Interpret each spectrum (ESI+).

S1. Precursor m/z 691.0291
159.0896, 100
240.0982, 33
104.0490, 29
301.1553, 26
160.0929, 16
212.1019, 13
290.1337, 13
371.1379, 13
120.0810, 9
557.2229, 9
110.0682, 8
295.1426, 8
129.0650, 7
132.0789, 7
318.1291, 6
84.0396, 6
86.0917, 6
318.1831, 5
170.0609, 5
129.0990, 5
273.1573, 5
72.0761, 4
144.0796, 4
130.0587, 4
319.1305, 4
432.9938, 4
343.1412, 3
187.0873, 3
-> By mass alone: 129.0650 C5H9N2O2+, 104.0490 C7H6N+. Formula: undetermined. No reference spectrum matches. Retention time: 287 s.

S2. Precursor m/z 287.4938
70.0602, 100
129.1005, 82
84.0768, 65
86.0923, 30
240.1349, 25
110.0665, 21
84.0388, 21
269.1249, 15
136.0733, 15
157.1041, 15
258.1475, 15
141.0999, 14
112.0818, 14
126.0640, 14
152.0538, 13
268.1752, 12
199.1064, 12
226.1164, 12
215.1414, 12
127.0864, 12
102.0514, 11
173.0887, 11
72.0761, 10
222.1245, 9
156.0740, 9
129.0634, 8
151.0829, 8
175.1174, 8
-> Formula: undetermined. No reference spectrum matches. Retention time: 91 s.

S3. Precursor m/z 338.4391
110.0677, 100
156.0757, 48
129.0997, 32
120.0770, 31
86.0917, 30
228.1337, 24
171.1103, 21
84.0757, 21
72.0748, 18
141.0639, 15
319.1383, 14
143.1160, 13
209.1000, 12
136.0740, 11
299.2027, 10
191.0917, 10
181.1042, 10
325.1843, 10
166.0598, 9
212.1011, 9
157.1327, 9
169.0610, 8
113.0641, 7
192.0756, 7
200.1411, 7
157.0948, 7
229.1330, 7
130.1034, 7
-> Formula: undetermined. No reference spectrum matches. Retention time: 200 s.

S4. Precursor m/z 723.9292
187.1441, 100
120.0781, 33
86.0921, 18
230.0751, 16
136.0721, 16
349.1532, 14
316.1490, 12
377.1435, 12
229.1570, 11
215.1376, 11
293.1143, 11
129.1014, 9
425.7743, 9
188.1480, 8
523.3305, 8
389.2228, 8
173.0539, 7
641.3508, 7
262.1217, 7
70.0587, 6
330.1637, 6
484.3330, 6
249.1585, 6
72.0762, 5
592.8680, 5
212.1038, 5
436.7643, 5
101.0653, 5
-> By mass alone: 173.0539 C6H9N2O4+. Formula: undetermined. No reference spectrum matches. Retention time: 288 s.

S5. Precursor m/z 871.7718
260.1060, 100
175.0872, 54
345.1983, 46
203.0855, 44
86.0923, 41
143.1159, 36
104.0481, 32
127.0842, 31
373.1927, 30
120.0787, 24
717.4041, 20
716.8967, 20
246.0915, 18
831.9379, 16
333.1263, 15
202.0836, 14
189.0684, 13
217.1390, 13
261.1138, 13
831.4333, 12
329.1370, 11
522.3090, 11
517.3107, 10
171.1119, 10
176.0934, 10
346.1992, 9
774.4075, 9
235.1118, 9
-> By mass alone: 171.1119 C8H15N2O2+, 104.0481 C7H6N+. Formula: undetermined. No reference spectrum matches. Retention time: 368 s.

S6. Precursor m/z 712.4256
284.1236, 100
486.2568, 71 [C28H38O7+•]
397.2105, 39
369.2148, 23 [C22H29N2O3+]
155.0794, 23 [C5H9N5O+•]
487.2627, 20
86.0915, 19
285.1285, 17
203.1377, 13 [C9H19N2O3+]
256.1301, 13
398.2137, 10
199.1792, 7 [C11H23N2O+]
215.1397, 7
599.3413, 6 [C32H47N4O7+]
243.1333, 5
510.2926, 5
300.1593, 5
197.1296, 4
227.1736, 4
351.2007, 4
332.1826, 3
468.2545, 3
415.2165, 3
314.1702, 3
156.0883, 3
70.0606, 3
370.2169, 3
482.3026, 3
-> Likely formula C33H57N7O10 ([M+H]+, ion C33H58N7O10+). Confidence 0.83. Retention time: 244 s.

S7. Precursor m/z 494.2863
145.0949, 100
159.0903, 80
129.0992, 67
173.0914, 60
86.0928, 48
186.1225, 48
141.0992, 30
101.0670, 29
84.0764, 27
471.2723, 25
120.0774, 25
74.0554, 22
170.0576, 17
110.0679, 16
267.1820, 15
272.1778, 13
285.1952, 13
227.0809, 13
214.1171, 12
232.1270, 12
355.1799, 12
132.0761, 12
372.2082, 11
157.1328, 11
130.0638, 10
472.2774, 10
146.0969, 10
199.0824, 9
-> By mass alone: 159.0903 C10H11N2+, 157.1328 C8H17N2O+, 130.0638 C9H8N+. Possible markers: 159.0903 (tryptophan immonium). Formula: undetermined. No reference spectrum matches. Retention time: 250 s.

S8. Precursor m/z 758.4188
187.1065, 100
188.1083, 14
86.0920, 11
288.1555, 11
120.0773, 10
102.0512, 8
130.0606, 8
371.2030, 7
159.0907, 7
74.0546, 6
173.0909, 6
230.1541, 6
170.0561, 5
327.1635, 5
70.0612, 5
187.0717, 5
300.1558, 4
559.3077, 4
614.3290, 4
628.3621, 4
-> By mass alone: 173.0909 C7H13N2O3+, 159.0907 C10H11N2+. Formula: undetermined. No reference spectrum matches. Retention time: 253 s.

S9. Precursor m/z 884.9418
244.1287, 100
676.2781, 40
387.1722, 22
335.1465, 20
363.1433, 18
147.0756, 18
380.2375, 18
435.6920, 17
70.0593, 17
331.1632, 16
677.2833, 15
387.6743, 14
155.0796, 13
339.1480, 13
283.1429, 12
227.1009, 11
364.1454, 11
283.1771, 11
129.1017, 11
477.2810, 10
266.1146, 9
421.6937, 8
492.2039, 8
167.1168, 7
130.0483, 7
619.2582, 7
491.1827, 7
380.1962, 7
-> By mass alone: 147.0756 C5H11N2O3+, 130.0483 C5H8NO3+. Formula: undetermined. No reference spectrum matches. Retention time: 189 s.

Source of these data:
Source: Homo sapiens
Instrument: maXis
Preparation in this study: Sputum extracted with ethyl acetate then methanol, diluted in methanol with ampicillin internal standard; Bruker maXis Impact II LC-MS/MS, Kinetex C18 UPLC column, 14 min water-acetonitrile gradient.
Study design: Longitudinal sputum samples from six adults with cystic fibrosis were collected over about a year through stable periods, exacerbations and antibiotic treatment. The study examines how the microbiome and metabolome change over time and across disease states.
Clinical group: cystic fibrosis
Material: sputum
Method: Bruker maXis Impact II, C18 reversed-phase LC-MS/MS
Extract: ethyl acetate and methanol
Dataset: Longitudinal CF Sputum Samples
MassIVE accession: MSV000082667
